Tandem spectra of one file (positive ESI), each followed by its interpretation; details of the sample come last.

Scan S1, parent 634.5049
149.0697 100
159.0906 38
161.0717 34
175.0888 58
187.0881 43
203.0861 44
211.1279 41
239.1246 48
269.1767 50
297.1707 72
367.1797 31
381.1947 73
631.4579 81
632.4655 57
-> Formula: undetermined. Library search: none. RT = 559 s

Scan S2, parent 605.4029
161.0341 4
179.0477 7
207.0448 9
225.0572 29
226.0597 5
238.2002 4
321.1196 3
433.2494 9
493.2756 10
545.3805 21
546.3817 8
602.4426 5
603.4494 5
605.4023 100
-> Precursor loses C2H4O2 to 545.3805. Formula: undetermined. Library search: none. RT = 559 s

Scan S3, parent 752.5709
81.0336 17 C5H5O+
179.1567 21
257.2105 81 C15H29O3+
274.2384 45 C15H32NO3+
275.2228 28
280.2492 100
281.2528 21
376.3120 26 C28H40+•
394.3232 19 C28H42O+•
536.4803 18
554.4910 63
555.4956 29
572.5024 35 C37H66NO3+
573.5062 18
-> Tentative composition C43H78NO9+. Another ion of the same compound would help confirm this. Estimated probability 0.59. RT = 560 s

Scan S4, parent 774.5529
184.0511 11 C12H8O2+•
185.0533 1
346.2614 3
494.3061 1
594.4868 1 C37H65NNaO3+
612.4989 1 C39H66NO4+
613.5002 1
771.5669 1
772.5134 1
772.6225 1
774.5526 100 precursor
-> Probably HexCer 37:4;O3, C43H77NO9, as [M+Na]+. This scan alone may not settle the call. Estimated probability 0.75. RT = 561 s

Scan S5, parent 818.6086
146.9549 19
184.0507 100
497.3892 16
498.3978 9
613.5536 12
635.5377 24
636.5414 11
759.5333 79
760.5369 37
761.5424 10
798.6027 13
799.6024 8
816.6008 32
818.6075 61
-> Precursor loses HF to 798.6027, C3H9N to 759.5333. Formula: undetermined. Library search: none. RT = 564 s

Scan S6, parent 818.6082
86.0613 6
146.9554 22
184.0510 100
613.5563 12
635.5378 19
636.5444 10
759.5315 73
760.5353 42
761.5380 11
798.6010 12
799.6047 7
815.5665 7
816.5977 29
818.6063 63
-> Precursor loses HF to 798.6010, C3H9N to 759.5315. Formula: undetermined. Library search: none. RT = 566 s

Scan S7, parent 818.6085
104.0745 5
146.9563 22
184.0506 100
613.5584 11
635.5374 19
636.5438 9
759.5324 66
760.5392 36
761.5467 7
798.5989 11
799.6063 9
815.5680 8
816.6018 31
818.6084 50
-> Precursor loses HF to 798.5989, C3H9N to 759.5324. Formula: undetermined. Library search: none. RT = 569 s

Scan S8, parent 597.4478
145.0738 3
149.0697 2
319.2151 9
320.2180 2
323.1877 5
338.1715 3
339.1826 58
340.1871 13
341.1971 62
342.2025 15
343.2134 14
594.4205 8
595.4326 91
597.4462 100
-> Formula candidates: C33H61N2O7+, score 0.78. Top candidate: [M+H]+ of C33H60N2O7. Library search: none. RT = 571 s

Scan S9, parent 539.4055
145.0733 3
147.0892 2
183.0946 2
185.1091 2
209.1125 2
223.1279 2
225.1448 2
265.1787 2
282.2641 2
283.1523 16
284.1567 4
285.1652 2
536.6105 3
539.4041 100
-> Formula: undetermined. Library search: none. RT = 579 s

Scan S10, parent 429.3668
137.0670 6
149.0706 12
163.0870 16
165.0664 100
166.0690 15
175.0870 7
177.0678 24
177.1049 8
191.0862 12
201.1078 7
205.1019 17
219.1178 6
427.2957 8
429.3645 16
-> Formula: undetermined. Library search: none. RT = 582 s

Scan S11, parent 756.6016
259.2262 19 C15H31O3+
276.2539 100 C15H34NO3+
277.2566 22
294.2662 12
300.2762 19
396.3394 14 C28H44O+•
558.5226 25
559.5247 12
560.5352 9
576.5334 16 C37H70NO3+
577.5356 7
738.5903 8 C43H80NO8+ (loss of H2O)
753.5530 13
754.5501 6
-> Tentative composition C43H82NO9+. This scan alone may not settle the call. Estimated probability 0.73. RT = 593 s

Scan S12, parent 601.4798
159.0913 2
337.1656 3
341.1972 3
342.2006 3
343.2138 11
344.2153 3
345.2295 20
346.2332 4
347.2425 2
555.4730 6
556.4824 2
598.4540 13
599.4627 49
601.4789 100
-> Precursor loses CH2O2 to 555.4730. Formula candidates: C33H65N2O7+, score 0.37. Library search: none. RT = 594 s

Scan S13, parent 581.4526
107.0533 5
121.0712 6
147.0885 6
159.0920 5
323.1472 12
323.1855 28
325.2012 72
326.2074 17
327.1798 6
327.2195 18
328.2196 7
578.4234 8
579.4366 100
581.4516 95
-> Formula: undetermined. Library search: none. RT = 597 s

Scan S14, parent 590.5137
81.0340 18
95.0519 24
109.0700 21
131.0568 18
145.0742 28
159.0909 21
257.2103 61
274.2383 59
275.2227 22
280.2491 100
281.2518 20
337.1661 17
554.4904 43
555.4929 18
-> Precursor loses 2 H2O to 554.4904. Fragments with one fitting formula: 81.0340 C5H5O+. Formula: undetermined. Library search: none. RT = 601 s

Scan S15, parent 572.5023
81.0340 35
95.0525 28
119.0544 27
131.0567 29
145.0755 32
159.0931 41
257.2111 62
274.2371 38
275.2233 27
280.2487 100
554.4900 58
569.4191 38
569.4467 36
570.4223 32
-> Precursor loses H2O to 554.4900. Fragments with one fitting formula: 145.0755 C9H9N2+, 81.0340 C5H5O+. Formula: undetermined. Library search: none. RT = 603 s

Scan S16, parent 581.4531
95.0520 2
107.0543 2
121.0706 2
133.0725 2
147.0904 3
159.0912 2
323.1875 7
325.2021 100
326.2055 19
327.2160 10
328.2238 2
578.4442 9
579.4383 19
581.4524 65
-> Formula candidates: C33H61N2O6+, score 0.57. Assuming C33H61N2O6+: peaks explained: 327.2160 C18H31O5+, 325.2021 C18H29O5+. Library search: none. RT = 604 s

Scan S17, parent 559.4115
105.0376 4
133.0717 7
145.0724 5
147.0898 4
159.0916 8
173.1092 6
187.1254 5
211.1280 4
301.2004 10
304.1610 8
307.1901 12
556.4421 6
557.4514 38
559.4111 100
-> Formula: undetermined. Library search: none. RT = 607 s

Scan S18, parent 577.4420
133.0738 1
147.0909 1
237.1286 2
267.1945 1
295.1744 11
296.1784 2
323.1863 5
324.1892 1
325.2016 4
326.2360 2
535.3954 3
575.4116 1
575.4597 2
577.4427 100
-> Precursor loses C3H6 to 535.3954. Formula: undetermined. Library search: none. RT = 607 s

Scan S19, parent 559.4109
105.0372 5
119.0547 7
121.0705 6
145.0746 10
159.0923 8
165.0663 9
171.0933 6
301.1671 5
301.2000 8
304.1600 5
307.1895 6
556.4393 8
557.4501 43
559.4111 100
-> Formula: undetermined. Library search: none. RT = 608 s

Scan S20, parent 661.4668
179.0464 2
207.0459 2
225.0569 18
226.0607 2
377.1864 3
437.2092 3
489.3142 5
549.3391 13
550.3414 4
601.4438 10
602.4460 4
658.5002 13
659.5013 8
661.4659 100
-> Tentative composition C37H66NaO8+. RT = 611 s

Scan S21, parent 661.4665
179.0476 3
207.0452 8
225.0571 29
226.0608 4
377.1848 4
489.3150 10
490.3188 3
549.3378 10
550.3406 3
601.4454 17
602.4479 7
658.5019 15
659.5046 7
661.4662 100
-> Tentative composition C37H66NaO8+. This scan alone may not settle the call. RT = 612 s

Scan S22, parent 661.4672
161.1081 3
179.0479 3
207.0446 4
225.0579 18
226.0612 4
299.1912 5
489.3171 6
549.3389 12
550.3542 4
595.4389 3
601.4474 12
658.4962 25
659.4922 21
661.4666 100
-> Tentative composition C37H66NaO8+. This scan alone may not settle the call. RT = 617 s

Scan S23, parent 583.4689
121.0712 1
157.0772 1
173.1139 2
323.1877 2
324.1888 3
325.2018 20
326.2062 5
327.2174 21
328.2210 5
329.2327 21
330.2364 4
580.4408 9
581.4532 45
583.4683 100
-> Formula candidates: C33H63N2O6+, score 0.61. Assuming C33H63N2O6+: fragments: 329.2327 C18H33O5+, 327.2174 C18H31O5+, 325.2018 C18H29O5+. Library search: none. RT = 622 s

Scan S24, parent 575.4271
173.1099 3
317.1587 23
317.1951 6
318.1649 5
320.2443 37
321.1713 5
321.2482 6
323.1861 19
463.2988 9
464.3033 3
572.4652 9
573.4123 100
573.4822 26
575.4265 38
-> Formula candidates: C30H59N2O8+, score 0.11. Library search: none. RT = 624 s

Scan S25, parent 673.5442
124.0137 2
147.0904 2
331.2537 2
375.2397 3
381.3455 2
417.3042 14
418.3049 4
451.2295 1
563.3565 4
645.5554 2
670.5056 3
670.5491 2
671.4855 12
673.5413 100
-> Tentative composition C42H73O6+. This scan alone may not settle the call. RT = 627 s

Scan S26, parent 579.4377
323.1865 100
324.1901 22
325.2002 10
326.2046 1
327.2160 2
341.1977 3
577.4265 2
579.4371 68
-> Formula candidates: C33H59N2O6+, score 0.38. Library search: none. RT = 631 s

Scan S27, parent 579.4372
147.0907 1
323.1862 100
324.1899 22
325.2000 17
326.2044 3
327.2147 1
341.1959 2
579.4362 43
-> Formula candidates: C33H59N2O6+, score 0.47. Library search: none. RT = 633 s

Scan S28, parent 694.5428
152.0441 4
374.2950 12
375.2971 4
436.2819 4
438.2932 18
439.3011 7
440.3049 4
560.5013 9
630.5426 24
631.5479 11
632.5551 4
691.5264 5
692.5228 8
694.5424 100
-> Likely inorganic or metal-containing ion. This scan alone may not settle the call. Estimated probability 0.75. RT = 634 s

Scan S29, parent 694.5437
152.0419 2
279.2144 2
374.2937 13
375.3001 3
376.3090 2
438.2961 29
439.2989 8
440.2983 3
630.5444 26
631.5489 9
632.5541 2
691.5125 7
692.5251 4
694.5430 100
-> Likely inorganic or metal-containing ion. This scan alone may not settle the call. Estimated probability 0.78. RT = 638 s

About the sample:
Sample origin: Sarcophyton glaucum
Instrument: maXis
Study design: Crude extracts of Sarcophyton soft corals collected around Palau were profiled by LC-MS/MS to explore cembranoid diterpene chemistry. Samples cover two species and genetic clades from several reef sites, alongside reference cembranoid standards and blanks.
Method: C18 reverse phase, ESI positive, maXis
Setting: Wonder Channel
Latitude and longitude as deposited: 7.18 N, 134.36 E
Material: soft coral crude extract
Extract: dichloromethane-methanol (1:1)
Strain: S. glaucum clade F
Study: Sarcophyton coral samples from Palau
Tags: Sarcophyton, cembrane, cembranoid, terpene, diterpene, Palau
